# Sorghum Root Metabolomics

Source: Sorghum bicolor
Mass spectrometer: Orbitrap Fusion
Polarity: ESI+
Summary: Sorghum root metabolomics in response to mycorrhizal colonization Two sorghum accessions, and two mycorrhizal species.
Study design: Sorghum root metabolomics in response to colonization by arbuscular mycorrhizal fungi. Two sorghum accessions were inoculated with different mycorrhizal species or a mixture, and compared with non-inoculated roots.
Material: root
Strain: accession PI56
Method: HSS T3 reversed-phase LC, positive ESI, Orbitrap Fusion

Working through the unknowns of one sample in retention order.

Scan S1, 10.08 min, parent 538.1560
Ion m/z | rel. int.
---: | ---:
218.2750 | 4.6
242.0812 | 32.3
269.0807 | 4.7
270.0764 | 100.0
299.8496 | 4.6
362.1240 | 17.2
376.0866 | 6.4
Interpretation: Tentative composition C24H28NO13+. Another ion of the same compound would help confirm this.

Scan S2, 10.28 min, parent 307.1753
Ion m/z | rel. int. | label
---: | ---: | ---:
113.0593 | 100.0 | C6H9O2+
Interpretation: Tentative composition C14H27O7+. Estimated probability 0.89.

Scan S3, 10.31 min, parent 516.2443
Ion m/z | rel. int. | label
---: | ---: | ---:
85.0279 | 4.8 | C4H5O2+
109.1007 | 12.2 | C8H13+
119.0848 | 5.2 | C9H11+
135.1167 | 17.6 | C10H15+
175.0391 | 6.2 | C10H7O3+
175.1474 | 13.1 | C13H19+
177.0533 | 6.0 | C10H9O3+
193.1586 | 17.0 | C13H21O+
201.0543 | 39.4 | C12H9O3+
211.1694 | 7.1 | C13H23O2+
269.0809 | 100.0 | C16H13O4+
269.1356 | 9.2 | 
277.0851 | 5.1 | C18H13O3+
305.0805 | 9.7 | 
309.0757 | 79.1 | 
311.0910 | 6.1 | 
337.1073 | 6.3 | 
355.0802 | 12.0 | 
Interpretation: C24H38NO11+; most likely C24H34O11 as [M+NH4]+. No structure assigned. This scan alone may not settle the call. Estimated probability 0.91.

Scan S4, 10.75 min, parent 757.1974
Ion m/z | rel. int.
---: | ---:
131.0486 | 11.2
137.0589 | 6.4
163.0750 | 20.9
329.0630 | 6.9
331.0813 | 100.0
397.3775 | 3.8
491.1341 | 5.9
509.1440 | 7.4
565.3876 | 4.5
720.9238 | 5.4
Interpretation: Tentative composition C36H37O18+.

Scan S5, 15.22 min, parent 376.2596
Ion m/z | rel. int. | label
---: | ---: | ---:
209.1280 | 10.2 | C11H17N2O2+
218.1281 | 7.7 | C12H16N3O+
275.1714 | 6.6 | 
292.2013 | 25.8 | C16H26N3O2+ (piece *Nc1cc(NC(=O)C(C)(C)C)cc(NC(=O)C(C)(C)C)c1)
293.1860 | 20.6 | C16H25N2O3+ (loss of C5H9N)
302.1862 | 43.6 | C17H24N3O2+ (loss of C4H10O)
358.2489 | 6.0 | 
376.2594 | 100.0 | C21H34N3O3+ (precursor)
Interpretation: [M+H]+ of C21H33N3O3, probably CC(C)(C)C(=O)Nc1cc(NC(=O)C(C)(C)C)cc(NC(=O)C(C)(C)C)c1. Estimated probability 0.75.
Possible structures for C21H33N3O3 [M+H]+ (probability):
- CC(C)(C)C(=O)Nc1cc(NC(=O)C(C)(C)C)cc(NC(=O)C(C)(C)C)c1, p=0.75
- none of these, p=0.25

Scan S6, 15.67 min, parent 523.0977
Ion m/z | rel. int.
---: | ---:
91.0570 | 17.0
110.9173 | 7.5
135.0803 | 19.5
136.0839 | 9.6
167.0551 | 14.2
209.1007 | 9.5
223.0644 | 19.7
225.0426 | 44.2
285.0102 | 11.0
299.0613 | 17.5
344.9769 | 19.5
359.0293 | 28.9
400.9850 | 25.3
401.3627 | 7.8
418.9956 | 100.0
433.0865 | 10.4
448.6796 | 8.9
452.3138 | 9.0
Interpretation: Likely siloxane background ion. Estimated probability 0.95.

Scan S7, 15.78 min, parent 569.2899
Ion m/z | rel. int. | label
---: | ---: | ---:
107.0487 | 10.4 | C7H7O+
133.0653 | 6.8 | C9H9O+
135.0800 | 100.0 | C9H11O+
153.9132 | 6.9 | 
173.0964 | 8.0 | C12H13O+
220.0233 | 5.6 | 
278.3090 | 5.9 | 
285.1475 | 9.9 | C18H21O3+
325.1797 | 10.6 | C21H25O3+
443.2971 | 6.7 | 
554.2604 | 10.5 | 
Interpretation: Tentatively CC(C)(c1ccc(O)cc1)c1ccc(OCC(O)COc2ccc(C(C)(C)c3ccc(OCC4CO4)cc3)cc2)cc1 or a related isomer (C36H40O6, [M+H]+). Likely class: Benzene and substituted derivatives. Estimated probability 0.51.
Possible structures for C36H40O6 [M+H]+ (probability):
- CC1(C)c2ccc(cc2)OCC(O)COc2ccc(cc2)C(C)(C)c2ccc(cc2)OCC(O)COc2ccc1cc2, p=0.30
- CC(C)(c1ccc(O)cc1)c1ccc(OCC(O)COc2ccc(C(C)(C)c3ccc(OCC4CO4)cc3)cc2)cc1, p=0.25
- none of these, p=0.45

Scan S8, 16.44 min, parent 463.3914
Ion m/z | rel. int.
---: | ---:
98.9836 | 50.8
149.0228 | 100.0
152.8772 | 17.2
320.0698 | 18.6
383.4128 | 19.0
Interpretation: Ranked ion formulas (unconfirmed): C26H56O4P+ (score 0.72, explains 57%). The first would be C26H55O4P as [M+H]+.

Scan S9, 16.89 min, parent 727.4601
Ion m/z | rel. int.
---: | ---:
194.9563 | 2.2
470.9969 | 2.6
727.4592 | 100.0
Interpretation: The ion is C37H68NaO12+. Another ion of the same compound would help confirm this.

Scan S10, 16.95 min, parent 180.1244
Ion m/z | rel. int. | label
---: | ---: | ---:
82.0650 | 11.5 | C5H8N+ (loss of C3H6N4)
86.0256 | 11.2 | 
95.0601 | 22.9 | C5H7N2+ (loss of C3H7N3)
97.0755 | 34.9 | C5H9N2+ (loss of C3H5N3)
99.0549 | 100.0 | 
109.0765 | 16.3 | C6H9N2+ (loss of C2H5N3)
110.0708 | 19.7 | C5H8N3+ (loss of C3H6N2)
112.0864 | 16.1 | C5H10N3+ (loss of C3H4N2)
116.9715 | 75.7 | 
122.0709 | 34.2 | C6H8N3+ (loss of C2H6N2)
126.1020 | 12.9 | C6H12N3+ (loss of C2H2N2)
138.1030 | 18.7 | C7H12N3+ (loss of CH2N2)
139.0975 | 23.2 | C6H11N4+ (loss of C2H3N)
164.1185 | 14.9 | 
Interpretation: Tentative composition C8H14N5+. Estimated probability 0.58.
